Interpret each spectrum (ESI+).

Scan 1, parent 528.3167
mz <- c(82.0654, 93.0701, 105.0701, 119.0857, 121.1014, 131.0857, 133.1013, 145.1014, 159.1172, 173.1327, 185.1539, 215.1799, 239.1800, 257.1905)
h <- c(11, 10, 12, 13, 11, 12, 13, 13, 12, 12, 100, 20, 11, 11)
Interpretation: Ion formula probably C27H46NO9+. Estimated probability 0.60. It comes off at 586 s.
Peaks:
  257.1905 = C18H25O+
  239.1800 = C18H23+
  215.1799 = C16H23+
  185.1539 = C11H21O2+
  173.1327 = C13H17+
  159.1172 = C12H15+
  145.1014 = C11H13+
  133.1013 = C10H13+
  131.0857 = C10H11+
  121.1014 = C9H13+
  119.0857 = C9H11+
  105.0701 = C8H9+
  93.0701 = C7H9+

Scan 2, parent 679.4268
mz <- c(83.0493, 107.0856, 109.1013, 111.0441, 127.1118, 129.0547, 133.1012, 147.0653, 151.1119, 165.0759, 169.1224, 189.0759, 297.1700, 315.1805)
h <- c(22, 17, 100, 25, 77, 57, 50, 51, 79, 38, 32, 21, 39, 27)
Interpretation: Ranked ion formulas (unconfirmed): C34H63O13+ (score 0.72, explains 100%). The first would be C34H62O13 as [M+H]+. If C34H63O13+: assigned ions: 315.1805 C16H27O6+, 297.1700 C16H25O5+, 189.0759 C8H13O5+, 169.1224 C10H17O2+, 165.0759 C6H13O5+, 151.1119 C10H15O+, 147.0653 C6H11O4+, 133.1012 C10H13+, 129.0547 C6H9O3+, 127.1118 C8H15O+, 111.0441 C6H7O2+, 109.1013 C8H13+, 107.0856 C8H11+, 83.0493 C5H7O+. It comes off at 574 s.

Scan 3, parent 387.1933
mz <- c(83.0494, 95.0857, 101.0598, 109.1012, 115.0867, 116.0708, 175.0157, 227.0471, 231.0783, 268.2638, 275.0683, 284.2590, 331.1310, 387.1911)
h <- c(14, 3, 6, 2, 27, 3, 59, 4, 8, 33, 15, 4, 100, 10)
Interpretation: Ion formula probably C21H27N2O5+. A better scan would help confirm this. It comes off at 575 s.

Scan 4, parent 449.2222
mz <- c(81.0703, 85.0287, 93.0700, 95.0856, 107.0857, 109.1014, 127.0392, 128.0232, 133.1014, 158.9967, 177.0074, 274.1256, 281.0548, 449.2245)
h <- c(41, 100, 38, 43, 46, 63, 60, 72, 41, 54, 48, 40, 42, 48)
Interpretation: C21H39O6P2+; most likely C21H38O6P2 as [M+H]+. No structure assigned. Estimated probability 0.72. It comes off at 575 s.
Structure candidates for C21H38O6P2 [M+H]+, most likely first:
  0.45 CC(C)=CCCC(C)=CCC(CC=C(C)CCC=C(C)C)(P(=O)(O)O)P(=O)(O)O
  0.55 not listed
Peaks:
  449.2245 = C21H39O6P2+ (precursor)
  177.0074 = C2H11O5P2+
  158.9967 = C2H9O4P2+
  133.1014 = C10H13+
  127.0392 = C6H7O3+
  109.1014 = C8H13+
  107.0857 = C8H11+
  95.0856 = C7H11+
  93.0700 = C7H9+
  85.0287 = C4H5O2+
  81.0703 = C6H9+

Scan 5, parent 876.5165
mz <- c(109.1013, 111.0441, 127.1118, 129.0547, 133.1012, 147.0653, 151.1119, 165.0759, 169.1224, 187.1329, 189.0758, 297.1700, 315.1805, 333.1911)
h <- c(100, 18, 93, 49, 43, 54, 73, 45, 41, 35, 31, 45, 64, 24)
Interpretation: Fragments with one fitting formula: 169.1224 C10H17O2+, 165.0759 C6H13O5+, 151.1119 C10H15O+, 147.0653 C6H11O4+, 133.1012 C10H13+, 129.0547 C6H9O3+, 127.1118 C8H15O+, 111.0441 C6H7O2+, 109.1013 C8H13+. It comes off at 574 s.

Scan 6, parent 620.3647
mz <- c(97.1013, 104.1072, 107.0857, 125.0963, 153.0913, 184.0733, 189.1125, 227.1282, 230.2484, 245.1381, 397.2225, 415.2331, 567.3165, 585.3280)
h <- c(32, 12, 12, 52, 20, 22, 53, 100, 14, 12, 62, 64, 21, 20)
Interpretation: Ion formula probably C30H54NO12+. It comes off at 579 s.
Peaks:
  585.3280 = C30H49O11+ (loss of H2O + NH3)
  567.3165 = C30H47O10+ (loss of 2 H2O + NH3)
  415.2331 = C21H35O8+
  397.2225 = C21H33O7+
  245.1381 = C12H21O5+
  230.2484 = C14H32NO+
  227.1282 = C12H19O4+
  189.1125 = C9H17O4+
  184.0733 = C9H12O4+•
  153.0913 = C9H13O2+
  125.0963 = C8H13O+
  107.0857 = C8H11+
  97.1013 = C7H13+

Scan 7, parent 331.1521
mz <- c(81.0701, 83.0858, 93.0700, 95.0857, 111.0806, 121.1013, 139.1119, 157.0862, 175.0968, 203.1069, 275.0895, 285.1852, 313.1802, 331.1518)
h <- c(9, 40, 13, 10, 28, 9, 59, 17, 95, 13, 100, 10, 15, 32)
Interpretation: Ion formula probably C17H24NaO5+. Estimated probability 0.61. It comes off at 573 s.
Peaks:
  331.1518 = C17H24NaO5+ (precursor)
  275.0895 = C13H16NaO5+ (loss of C4H8)
  203.1069 = C13H15O2+ (loss of C4H9NaO3)
  175.0968 = C8H15O4+ (loss of C9H9NaO)
  157.0862 = C8H13O3+ (loss of C9H11NaO2)
  139.1119 = C9H15O+ (loss of C8H9NaO4)
  121.1013 = C9H13+
  111.0806 = C7H11O+
  95.0857 = C7H11+
  93.0700 = C7H9+
  83.0858 = C6H11+
  81.0701 = C6H9+

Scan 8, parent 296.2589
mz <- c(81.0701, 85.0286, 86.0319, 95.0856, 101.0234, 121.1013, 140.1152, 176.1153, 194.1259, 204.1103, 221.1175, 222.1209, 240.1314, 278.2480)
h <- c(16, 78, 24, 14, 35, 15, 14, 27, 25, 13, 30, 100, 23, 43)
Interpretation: C18H34NO2+; most likely C18H33NO2 as [M+H]+. No structure assigned. Some main peaks are unassigned, so the spectrum may be mixed. It comes off at 579 s.

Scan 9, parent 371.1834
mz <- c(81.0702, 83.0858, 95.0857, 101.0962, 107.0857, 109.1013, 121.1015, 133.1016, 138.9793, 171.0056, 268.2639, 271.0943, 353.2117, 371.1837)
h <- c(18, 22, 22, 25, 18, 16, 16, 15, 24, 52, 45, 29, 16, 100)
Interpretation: C20H28NaO5+; most likely C20H28O5 as [M+Na]+. No structure assigned. This ion alone may not settle the call. Estimated probability 0.76. It comes off at 576 s.
Peaks:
  371.1837 = C20H28NaO5+ (precursor)
  271.0943 = C14H16NaO4+ (loss of C6H12O)
  133.1016 = C10H13+
  121.1015 = C9H13+
  109.1013 = C8H13+
  107.0857 = C8H11+
  101.0962 = C6H13O+
  95.0857 = C7H11+
  83.0858 = C6H11+
  81.0702 = C6H9+

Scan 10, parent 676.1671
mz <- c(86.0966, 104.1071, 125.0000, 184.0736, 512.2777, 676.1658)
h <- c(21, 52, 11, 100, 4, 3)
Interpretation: Fragments with one fitting formula: 104.1071 C5H14NO+, 86.0966 C5H12N+. It comes off at 581 s.

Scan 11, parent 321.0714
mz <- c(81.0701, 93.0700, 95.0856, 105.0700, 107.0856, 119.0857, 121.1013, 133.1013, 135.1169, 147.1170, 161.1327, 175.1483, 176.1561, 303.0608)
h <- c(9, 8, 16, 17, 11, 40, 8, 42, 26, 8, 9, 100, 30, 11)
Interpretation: Neutral losses: H2O to 303.0608. Fragments with one fitting formula: 119.0857 C9H11+, 107.0856 C8H11+, 105.0700 C8H9+, 95.0856 C7H11+, 93.0700 C7H9+, 81.0701 C6H9+. It comes off at 572 s.

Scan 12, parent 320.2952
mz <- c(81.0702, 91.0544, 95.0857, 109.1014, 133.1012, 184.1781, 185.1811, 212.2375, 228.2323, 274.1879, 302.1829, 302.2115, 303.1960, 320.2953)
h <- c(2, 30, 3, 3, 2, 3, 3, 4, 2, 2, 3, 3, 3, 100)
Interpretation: C21H38NO+; most likely C21H37NO as [M+H]+. No structure assigned. Estimated probability 0.70. It comes off at 571 s.
Structure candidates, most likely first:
  0.11 Funtumidine, CC(O)C1CCC2C3CCC4CC(N)CCC4(C)C3CCC12C as [M+H]+
  0.07 benzyl-(2-hydroxydodecyl)-dimethylazanium, CCCCCCCCCCC(O)C[N+](C)(C)Cc1ccccc1 as [M]+
  0.05 N-propan-2-yloctadeca-9,12,15-trienamide, CCC=CCC=CCC=CCCCCCCCC(=O)NC(C)C as [M+H]+
  0.04 2-azatricyclo[9.7.2.23,9]docosan-10-one, O=C1C2CCCCCCCC(CC2)NC2CCCCCC1CC2 as [M+H]+
  0.73 not listed
Peaks:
  320.2953 = C21H38NO+ (precursor)
  228.2323 = C14H30NO+ (loss of C7H8)
  212.2375 = C14H30N+ (loss of C7H8O)
  133.1012 = C10H13+ (loss of C11H25NO)
  109.1014 = C8H13+
  95.0857 = C7H11+
  91.0544 = C7H7+
  81.0702 = C6H9+

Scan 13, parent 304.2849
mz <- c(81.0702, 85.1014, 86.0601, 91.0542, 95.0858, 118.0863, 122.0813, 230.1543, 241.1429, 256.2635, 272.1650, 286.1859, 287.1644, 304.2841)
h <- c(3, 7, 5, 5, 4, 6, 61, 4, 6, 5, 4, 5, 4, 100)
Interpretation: C17H38NO3+; most likely C17H37NO3 as [M+H]+. No structure assigned. Estimated probability 0.74. It comes off at 570 s.
Structure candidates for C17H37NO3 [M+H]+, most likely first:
  0.41 N,N-bis(2-hydroxyethyl)tridecan-1-amine oxide, CCCCCCCCCCCCC[N+]([O-])(CCO)CCO
  0.59 not listed
Peaks:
  304.2841 = C17H38NO3+ (precursor)
  256.2635 = C16H34NO+ (loss of CH4O2)
  122.0813 = C4H12NO3+ (loss of C13H26)
  118.0863 = C5H12NO2+ (loss of C12H26O)
  95.0858 = C7H11+
  91.0542 = C7H7+
  86.0601 = C4H8NO+
  85.1014 = C6H13+
  81.0702 = C6H9+

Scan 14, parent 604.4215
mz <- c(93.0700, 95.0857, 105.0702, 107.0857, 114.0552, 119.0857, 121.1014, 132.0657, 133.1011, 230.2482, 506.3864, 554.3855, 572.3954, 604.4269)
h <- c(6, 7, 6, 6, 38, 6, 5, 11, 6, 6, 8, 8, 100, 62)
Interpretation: Neutral losses: CH4O to 572.3954. Ranked ion formulas (unconfirmed): C35H58NO7+ (score 0.86, explains 100%). If C35H58NO7+: fragments: 572.3954 C34H54NO6+, 554.3855 C34H52NO5+, 506.3864 C30H52NO5+, 230.2482 C14H32NO+, 133.1011 C10H13+, 121.1014 C9H13+, 119.0857 C9H11+, 107.0857 C8H11+, 105.0702 C8H9+, 95.0857 C7H11+, 93.0700 C7H9+. It comes off at 579 s.

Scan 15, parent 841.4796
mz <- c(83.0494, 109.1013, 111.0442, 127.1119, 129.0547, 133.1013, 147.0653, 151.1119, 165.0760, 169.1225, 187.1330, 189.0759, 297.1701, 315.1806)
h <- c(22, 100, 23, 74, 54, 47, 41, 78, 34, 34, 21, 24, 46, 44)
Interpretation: Fragments with one fitting formula: 169.1225 C10H17O2+, 165.0760 C6H13O5+, 151.1119 C10H15O+, 147.0653 C6H11O4+, 133.1013 C10H13+, 129.0547 C6H9O3+, 127.1119 C8H15O+, 111.0442 C6H7O2+, 109.1013 C8H13+, 83.0494 C5H7O+. It comes off at 572 s.

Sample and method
Source given for the study: environmental samples
Mass spectrometer: Q Exactive
Run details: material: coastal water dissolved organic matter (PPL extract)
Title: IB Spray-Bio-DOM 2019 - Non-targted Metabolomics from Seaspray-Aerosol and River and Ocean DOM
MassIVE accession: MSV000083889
